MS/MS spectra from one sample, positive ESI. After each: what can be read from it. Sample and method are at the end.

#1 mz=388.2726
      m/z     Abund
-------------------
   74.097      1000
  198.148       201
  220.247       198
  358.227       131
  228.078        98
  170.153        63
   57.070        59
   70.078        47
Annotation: Small ions: 74.097 C4H12N+, 57.070 C4H9+. It comes off at 503 s.

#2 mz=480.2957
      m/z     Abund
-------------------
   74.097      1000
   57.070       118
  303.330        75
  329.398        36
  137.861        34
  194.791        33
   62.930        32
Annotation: Best ion formula, uncertain: C26H42NO7+. This scan alone may not settle the call. (p = 0.71). It comes off at 504 s.
Fragment ions: 74.097 = C4H12N+ | 57.070 = C4H9+

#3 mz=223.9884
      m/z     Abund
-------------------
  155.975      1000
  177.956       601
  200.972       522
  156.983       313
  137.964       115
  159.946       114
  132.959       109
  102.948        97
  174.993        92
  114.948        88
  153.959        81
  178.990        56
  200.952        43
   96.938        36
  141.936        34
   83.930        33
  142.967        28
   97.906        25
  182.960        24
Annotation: Reads as inorganic or metal-containing ion. (p = 0.80). It comes off at 505 s.

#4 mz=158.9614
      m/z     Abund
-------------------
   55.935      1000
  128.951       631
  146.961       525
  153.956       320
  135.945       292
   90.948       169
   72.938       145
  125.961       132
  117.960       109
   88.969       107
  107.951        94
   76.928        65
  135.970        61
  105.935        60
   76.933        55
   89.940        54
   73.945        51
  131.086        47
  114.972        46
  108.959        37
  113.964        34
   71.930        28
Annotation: Reads as inorganic or metal-containing ion. (p = 0.80). It comes off at 509 s.

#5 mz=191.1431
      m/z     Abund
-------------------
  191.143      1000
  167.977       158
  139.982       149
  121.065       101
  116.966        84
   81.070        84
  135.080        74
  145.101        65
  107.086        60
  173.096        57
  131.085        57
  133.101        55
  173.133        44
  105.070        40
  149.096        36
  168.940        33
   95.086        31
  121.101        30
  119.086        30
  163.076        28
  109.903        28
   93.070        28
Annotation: Composition C13H19O+; not identified further. (p = 0.98). It comes off at 510 s.
Fragment ions: 191.143 = precursor | 173.133 = C13H17+ (H2O lost) | 149.096 = C10H13O+ (C3H6 lost) | 145.101 = C11H13+ (C2H6O lost) | 135.080 = C9H11O+ (C4H8 lost) | 133.101 = C10H13+ (C3H6O lost) | 131.085 = C10H11+ (C3H8O lost) | 121.101 = C9H13+ (C4H6O lost) | 121.065 = C8H9O+ (C5H10 lost) | 119.086 = C9H11+ (C4H8O lost) | 107.086 = C8H11+ (C5H8O lost) | 105.070 = C8H9+ (C5H10O lost) | 95.086 = C7H11+ (C6H8O lost) | 93.070 = C7H9+ (C6H10O lost) | 81.070 = C6H9+

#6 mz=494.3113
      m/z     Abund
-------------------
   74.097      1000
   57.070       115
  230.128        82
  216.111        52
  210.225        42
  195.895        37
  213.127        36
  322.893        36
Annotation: Best ion formula, uncertain: C27H44NO7+. Another ion of the same compound would help confirm this. (p = 0.72). It comes off at 510 s.
Fragment ions: 74.097 = C4H12N+ | 57.070 = C4H9+

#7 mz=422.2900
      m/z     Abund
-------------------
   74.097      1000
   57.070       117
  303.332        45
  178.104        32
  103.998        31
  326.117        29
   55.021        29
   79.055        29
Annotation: Best ion formula, uncertain: C24H40NO5+. This scan alone may not settle the call. (p = 0.89). It comes off at 511 s.
Fragment ions: 74.097 = C4H12N+ | 57.070 = C4H9+

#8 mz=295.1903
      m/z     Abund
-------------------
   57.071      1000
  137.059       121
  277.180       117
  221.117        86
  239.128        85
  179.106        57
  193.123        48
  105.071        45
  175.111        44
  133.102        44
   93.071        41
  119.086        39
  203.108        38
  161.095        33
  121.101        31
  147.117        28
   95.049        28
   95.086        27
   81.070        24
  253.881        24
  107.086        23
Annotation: Tentatively CC(C)(C)C1=CC(O)(CCC(=O)O)C=C(C(C)(C)C)C1=O or a related isomer (C17H26O4, [M+H]+). (p = 0.58). It comes off at 513 s.
Chance of each structure for C17H26O4 [M+H]+: CC(C)(C)C1=CC(O)(CCC(=O)O)C=C(C(C)(C)C)C1=O, p=25% | something else, p=75%
Fragment ions: 277.180 = C17H25O3+ (H2O lost) | 239.128 = C13H19O4+ (C4H8 lost) | 221.117 = C13H17O3+ (C4H10O lost) | 193.123 = C12H17O2+ | 179.106 = C11H15O2+ | 175.111 = C12H15O+ | 137.059 = C8H9O2+ | 133.102 = C10H13+ | 105.071 = C8H9+ | 93.071 = C7H9+ | 57.071 = C4H9+

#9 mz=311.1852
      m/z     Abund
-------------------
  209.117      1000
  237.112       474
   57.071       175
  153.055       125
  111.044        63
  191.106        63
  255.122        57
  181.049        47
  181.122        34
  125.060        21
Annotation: Ion C17H27O5+, likely [M+H]+ of C17H26O5; structure open. (p = 0.89). It comes off at 514 s.
Fragment ions: 255.122 = C13H19O5+ (C4H8 lost) | 237.112 = C13H17O4+ (C4H10O lost) | 209.117 = C12H17O3+ | 191.106 = C12H15O2+ | 181.049 = C9H9O4+ | 153.055 = C8H9O3+ | 111.044 = C6H7O2+ | 57.071 = C4H9+

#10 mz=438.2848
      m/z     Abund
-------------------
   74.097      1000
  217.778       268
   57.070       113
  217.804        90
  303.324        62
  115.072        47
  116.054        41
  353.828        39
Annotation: Best ion formula, uncertain: C24H40NO6+. This scan alone may not settle the call. (p = 0.77). It comes off at 516 s.
Fragment ions: 74.097 = C4H12N+ | 57.070 = C4H9+

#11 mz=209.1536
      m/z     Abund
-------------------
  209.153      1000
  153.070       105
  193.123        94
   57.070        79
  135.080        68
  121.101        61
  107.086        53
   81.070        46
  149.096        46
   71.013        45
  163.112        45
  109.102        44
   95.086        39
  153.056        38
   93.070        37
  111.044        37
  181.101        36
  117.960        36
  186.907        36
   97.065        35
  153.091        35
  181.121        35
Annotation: Composition C13H21O2+; not identified further. (p = 0.99). It comes off at 516 s.
Fragment ions: 209.153 = precursor | 193.123 = C12H17O2+ (CH4 lost) | 163.112 = C11H15O+ (C2H6O lost) | 153.091 = C9H13O2+ (C4H8 lost) | 149.096 = C10H13O+ (C3H8O lost) | 135.080 = C9H11O+ (C4H10O lost) | 121.101 = C9H13+ (C4H8O2 lost) | 111.044 = C6H7O2+ (C7H14 lost) | 109.102 = C8H13+ | 107.086 = C8H11+ | 97.065 = C6H9O+ | 95.086 = C7H11+ | 93.070 = C7H9+ | 81.070 = C6H9+ | 71.013 = C3H3O2+ | 57.070 = C4H9+

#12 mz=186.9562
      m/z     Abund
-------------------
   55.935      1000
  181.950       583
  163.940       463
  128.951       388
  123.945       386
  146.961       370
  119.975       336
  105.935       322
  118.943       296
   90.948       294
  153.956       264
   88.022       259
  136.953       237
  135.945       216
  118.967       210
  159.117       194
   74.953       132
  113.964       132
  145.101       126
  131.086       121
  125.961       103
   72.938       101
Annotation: Reads as inorganic or metal-containing ion. (p = 0.80). It comes off at 516 s.

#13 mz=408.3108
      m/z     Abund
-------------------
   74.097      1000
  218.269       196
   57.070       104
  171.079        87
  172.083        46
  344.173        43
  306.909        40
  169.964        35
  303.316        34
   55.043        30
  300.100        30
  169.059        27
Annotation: Tentative formulas, best first: C24H42NO4+ (score 0.56, explains 37%). Under C24H42NO4+: fragments: 74.097 C4H12N+, 57.070 C4H9+. It comes off at 517 s.

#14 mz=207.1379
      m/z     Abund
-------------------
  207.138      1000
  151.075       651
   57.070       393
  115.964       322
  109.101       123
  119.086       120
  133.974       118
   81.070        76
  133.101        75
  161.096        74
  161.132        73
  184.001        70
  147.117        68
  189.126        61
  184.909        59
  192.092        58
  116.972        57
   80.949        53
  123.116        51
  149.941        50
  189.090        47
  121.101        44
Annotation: Composition C13H19O2+; not identified further. This scan alone may not settle the call. (p = 0.97). It comes off at 518 s.
Fragment ions: 207.138 = precursor | 161.096 = C11H13O+ (C2H6O lost) | 151.075 = C9H11O2+ (C4H8 lost) | 147.117 = C11H15+ (C2H4O2 lost) | 133.101 = C10H13+ (C3H6O2 lost) | 123.116 = C9H15+ (C4H4O2 lost) | 121.101 = C9H13+ (C4H6O2 lost) | 119.086 = C9H11+ (C4H8O2 lost) | 109.101 = C8H13+ (C5H6O2 lost) | 81.070 = C6H9+ | 57.070 = C4H9+

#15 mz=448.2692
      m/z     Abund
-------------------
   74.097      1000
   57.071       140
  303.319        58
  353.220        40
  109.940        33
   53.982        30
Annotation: Tentative formulas, best first: C25H38NO6+ (score 0.26, explains 55%). Small ions: 74.097 C4H12N+. It comes off at 519 s.

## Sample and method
Source given for the study: environmental samples
MS platform: Q Exactive
This injection: material: seawater dissolved organic matter (PPL extract); setting: shipboard incubation experiment; method: LC-MS/MS positive mode, Q Exactive
Title: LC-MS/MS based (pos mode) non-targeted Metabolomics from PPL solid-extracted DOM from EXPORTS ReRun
